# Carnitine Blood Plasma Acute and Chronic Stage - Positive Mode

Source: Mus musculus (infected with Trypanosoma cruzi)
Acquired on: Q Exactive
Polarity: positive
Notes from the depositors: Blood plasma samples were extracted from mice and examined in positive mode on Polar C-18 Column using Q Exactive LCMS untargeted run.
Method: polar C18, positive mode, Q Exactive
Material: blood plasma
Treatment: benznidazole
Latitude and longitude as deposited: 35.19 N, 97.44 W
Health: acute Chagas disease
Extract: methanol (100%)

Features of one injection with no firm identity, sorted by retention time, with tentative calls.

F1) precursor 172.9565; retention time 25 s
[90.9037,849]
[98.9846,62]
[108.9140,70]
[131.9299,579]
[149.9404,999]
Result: Likely inorganic or metal-containing ion. (p = 0.80)

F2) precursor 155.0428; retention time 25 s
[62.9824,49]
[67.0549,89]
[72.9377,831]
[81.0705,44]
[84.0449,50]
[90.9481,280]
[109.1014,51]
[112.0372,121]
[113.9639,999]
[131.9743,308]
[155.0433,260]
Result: Best ion formula, uncertain: C4H8N2NaO3+. Some main peaks are unassigned, so the spectrum may be mixed.

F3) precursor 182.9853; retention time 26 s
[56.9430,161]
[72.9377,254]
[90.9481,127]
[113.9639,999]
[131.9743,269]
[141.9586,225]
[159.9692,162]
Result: Likely inorganic or metal-containing ion. (p = 0.80)

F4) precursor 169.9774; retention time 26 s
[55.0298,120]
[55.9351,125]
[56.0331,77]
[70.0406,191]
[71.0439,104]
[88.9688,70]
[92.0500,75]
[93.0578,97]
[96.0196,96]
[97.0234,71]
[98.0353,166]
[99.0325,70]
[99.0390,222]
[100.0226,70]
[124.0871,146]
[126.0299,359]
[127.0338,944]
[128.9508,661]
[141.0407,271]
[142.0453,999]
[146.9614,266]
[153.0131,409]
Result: Reads as iron adduct ion (FeC4H6N2O2+). (p = 0.96)

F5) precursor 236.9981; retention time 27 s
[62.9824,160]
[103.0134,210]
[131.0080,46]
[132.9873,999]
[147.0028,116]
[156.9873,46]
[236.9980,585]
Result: Likely inorganic or metal-containing ion. This scan alone may not settle the call. (p = 0.78)

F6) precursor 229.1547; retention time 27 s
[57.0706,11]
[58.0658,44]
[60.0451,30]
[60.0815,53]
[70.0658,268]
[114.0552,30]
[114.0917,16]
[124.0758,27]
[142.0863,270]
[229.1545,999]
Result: Tentatively Tmap, CC(C(=O)N1CCCC1C(=O)[O-])[N+](C)(C)C (C11H21N2O3, [M]+). Class: Carboxylic acids and derivatives. (p = 0.70).
Peak formulas, by exact mass: 229.1545 C11H21N2O3+ (precursor) | 142.0863 C7H12NO2+ (loss of C4H9NO) | 124.0758 C7H10NO+ (loss of C4H11NO2) | 114.0917 C6H12NO+ (loss of C5H9NO2) | 114.0552 C5H8NO2+ (loss of C6H13NO) | 70.0658 C4H8N+ (loss of C7H13NO3) | 60.0815 C3H10N+ (loss of C8H11NO3) | 60.0451 C2H6NO+ (loss of C9H15NO2) | 58.0658 C3H8N+ (loss of C8H13NO3) | 57.0706 C4H9+ (loss of C7H12N2O3)
Candidates for C11H20N2O3 [M]+, with the chance of each: Tmap, CC(C(=O)N1CCCC1C(=O)[O-])[N+](C)(C)C 0.70 | something else 0.30

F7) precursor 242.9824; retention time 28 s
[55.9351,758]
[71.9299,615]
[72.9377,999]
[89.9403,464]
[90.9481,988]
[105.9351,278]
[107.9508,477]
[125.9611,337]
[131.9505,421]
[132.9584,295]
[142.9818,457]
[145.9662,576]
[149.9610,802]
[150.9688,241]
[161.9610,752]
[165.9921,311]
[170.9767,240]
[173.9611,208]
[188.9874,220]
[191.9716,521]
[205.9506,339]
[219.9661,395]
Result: Likely inorganic or metal-containing ion. (p = 0.80)

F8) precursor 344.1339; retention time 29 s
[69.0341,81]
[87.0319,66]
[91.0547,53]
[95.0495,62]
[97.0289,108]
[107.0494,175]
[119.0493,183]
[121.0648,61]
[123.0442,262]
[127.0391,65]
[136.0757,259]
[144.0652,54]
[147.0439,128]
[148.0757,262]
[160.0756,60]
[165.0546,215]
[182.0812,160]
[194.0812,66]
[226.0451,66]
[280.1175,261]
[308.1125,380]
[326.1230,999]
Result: Likely N-Fructosyl tyrosine, O=C(O)C(Cc1ccc(O)cc1)NCC1(O)OC(CO)C(O)C1O or a close isomer (C15H21NO8, [M+H]+). Class: Carboxylic acids and derivatives. (p = 0.83).
Peak formulas, by exact mass: 326.1230 C15H20NO7+ (loss of H2O) | 308.1125 C15H18NO6+ (loss of 2 H2O) | 280.1175 C14H18NO5+ (loss of CH2O2 + H2O) | 194.0812 C10H12NO3+ (loss of C5H10O5) | 182.0812 C9H12NO3+ (loss of C6H10O5) | 165.0546 C9H9O3+ (loss of C6H13NO5) | 160.0756 C10H10NO+ (loss of C5H12O7) | 148.0757 C9H10NO+ (loss of C6H12O7) | 147.0439 C9H7O2+ (loss of C6H15NO6) | 144.0652 C6H10NO3+ | 136.0757 C8H10NO+ | 127.0391 C6H7O3+ | 123.0442 C7H7O2+ | 121.0648 C8H9O+ | 119.0493 C8H7O+ | 107.0494 C7H7O+ | 97.0289 C5H5O2+ | 95.0495 C6H7O+ | 91.0547 C7H7+ | 69.0341 C4H5O+
Candidates for C15H21NO8 [M+H]+, with the chance of each: N-(1-deoxy-fructopyranos-1-yl)-tyrosine betaine, O=C(O)C(Cc1ccc(O)cc1)NCC1(O)OCC(O)C(O)C1O 0.18 | N-Fructosyl tyrosine, O=C(O)C(Cc1ccc(O)cc1)NCC1(O)OC(CO)C(O)C1O 0.17 | O=C(O)C(Cc1ccc(O)cc1)NCC(=O)C(O)C(O)C(O)CO 0.03 | something else 0.62

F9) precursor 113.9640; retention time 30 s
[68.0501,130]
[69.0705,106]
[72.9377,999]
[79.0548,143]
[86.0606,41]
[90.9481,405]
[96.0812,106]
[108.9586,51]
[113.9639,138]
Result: Reads as iron adduct ion (FeC2H4NO+). (p = 0.97)

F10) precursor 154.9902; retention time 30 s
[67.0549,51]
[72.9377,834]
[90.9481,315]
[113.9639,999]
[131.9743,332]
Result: Likely inorganic or metal-containing ion. (p = 0.80)

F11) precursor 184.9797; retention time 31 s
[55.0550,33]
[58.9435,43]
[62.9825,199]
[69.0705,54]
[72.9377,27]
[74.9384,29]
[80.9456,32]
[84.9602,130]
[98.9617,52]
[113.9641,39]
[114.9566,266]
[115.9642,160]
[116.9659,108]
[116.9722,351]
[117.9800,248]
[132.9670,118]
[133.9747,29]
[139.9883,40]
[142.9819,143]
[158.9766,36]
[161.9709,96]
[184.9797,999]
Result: Likely inorganic or metal-containing ion. (p = 0.80)

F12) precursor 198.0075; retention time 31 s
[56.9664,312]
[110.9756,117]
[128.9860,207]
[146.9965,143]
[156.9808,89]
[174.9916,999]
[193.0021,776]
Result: Reads as calcium adduct ion (CaC6H8NO4+). (p = 0.94)

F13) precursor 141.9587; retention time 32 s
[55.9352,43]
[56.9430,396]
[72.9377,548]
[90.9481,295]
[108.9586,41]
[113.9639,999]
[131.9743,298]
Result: Likely inorganic or metal-containing ion. (p = 0.80)

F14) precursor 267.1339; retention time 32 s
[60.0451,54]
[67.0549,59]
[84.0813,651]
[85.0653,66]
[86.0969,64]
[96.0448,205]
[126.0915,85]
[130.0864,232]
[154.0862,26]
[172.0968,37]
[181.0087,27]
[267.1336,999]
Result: C13H19N2O4+; most likely C13H18N2O4 as [M+H]+. No structure assigned. (p = 0.73).
Peak formulas, by exact mass: 267.1336 C13H19N2O4+ (precursor) | 172.0968 C8H14NO3+ (loss of C5H5NO) | 154.0862 C8H12NO2+ (loss of C5H7NO2) | 130.0864 C6H12NO2+ (loss of C7H7NO2) | 126.0915 C7H12NO+ (loss of C6H7NO3) | 96.0448 C5H6NO+ (loss of C8H13NO3) | 86.0969 C5H12N+ (loss of C8H7NO4) | 85.0653 C5H9O+ (loss of C8H10N2O3) | 84.0813 C5H10N+ (loss of C8H9NO4) | 67.0549 C5H7+ | 60.0451 C2H6NO+
Candidates for C13H18N2O4 [M+H]+, with the chance of each: CC(=O)NC(CCCCn1ccc(=O)cc1)C(=O)O (in silico) 0.12 | CC(=O)NC(CCCC[n+]1cccc(O)c1)C(=O)[O-] (in silico) 0.03 | something else 0.85

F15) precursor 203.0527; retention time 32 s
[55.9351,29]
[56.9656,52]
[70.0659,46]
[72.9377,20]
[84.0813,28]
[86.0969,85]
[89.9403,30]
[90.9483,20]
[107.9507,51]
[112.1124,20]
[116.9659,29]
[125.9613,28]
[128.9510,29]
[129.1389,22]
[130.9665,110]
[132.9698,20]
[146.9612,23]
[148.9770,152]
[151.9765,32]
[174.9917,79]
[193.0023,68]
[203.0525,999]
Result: Likely inorganic or metal-containing ion. This scan alone may not settle the call. (p = 0.78)

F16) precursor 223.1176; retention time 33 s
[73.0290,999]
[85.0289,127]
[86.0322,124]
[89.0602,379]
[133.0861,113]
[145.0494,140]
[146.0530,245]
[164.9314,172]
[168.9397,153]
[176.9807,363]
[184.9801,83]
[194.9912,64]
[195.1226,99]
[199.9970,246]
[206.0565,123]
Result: [M+H]+ of C9H18O6, probably 2-[2-[2-(2-hydroxyethoxy)ethoxy]ethoxy]ethyl formate, O=COCCOCCOCCOCCO. (p = 0.74).
Peak formulas, by exact mass: 195.1226 C8H19O5+ (loss of CO) | 145.0494 C6H9O4+ (loss of C3H10O2) | 133.0861 C6H13O3+ from *CCOCCOCCO | 89.0602 C4H9O2+ from *CCOCCO | 85.0289 C4H5O2+ (loss of C5H14O4) | 73.0290 C3H5O2+ (loss of C6H14O4)
Candidates for C9H18O6 [M+H]+, with the chance of each: 2-[2-[2-(2-hydroxyethoxy)ethoxy]ethoxy]ethyl formate, O=COCCOCCOCCOCCO 0.74 | something else 0.26

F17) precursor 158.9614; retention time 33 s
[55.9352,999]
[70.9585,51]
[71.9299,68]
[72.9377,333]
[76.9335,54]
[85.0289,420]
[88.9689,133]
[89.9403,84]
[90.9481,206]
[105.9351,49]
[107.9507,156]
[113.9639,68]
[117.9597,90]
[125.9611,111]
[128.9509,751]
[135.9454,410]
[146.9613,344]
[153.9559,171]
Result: Likely inorganic or metal-containing ion. (p = 0.80)

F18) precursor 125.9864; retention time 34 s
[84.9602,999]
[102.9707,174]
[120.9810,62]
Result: Reads as calcium adduct ion (CaC3H4NO2+). (p = 0.65)

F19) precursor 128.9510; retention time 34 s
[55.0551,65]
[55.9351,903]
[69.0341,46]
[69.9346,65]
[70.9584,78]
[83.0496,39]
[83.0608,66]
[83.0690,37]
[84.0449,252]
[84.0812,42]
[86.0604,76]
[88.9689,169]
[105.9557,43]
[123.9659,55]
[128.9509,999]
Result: Likely inorganic or metal-containing ion. (p = 0.80)

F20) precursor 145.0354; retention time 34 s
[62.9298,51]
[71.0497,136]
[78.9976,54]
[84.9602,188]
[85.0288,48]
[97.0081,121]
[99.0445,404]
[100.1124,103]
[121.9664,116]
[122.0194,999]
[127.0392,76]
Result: No formula scored well. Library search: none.

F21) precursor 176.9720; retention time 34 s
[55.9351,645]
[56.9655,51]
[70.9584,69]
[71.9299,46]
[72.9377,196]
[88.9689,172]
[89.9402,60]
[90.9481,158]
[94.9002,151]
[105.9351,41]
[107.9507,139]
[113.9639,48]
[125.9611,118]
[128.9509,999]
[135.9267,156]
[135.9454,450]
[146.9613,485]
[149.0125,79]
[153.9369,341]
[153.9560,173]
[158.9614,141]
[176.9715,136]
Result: Likely inorganic or metal-containing ion. (p = 0.80)

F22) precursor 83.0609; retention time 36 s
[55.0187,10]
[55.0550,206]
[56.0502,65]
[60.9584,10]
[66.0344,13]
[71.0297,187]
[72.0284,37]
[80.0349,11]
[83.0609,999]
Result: C4H7N2+; most likely C4H6N2 as [M+H]+. No structure assigned.
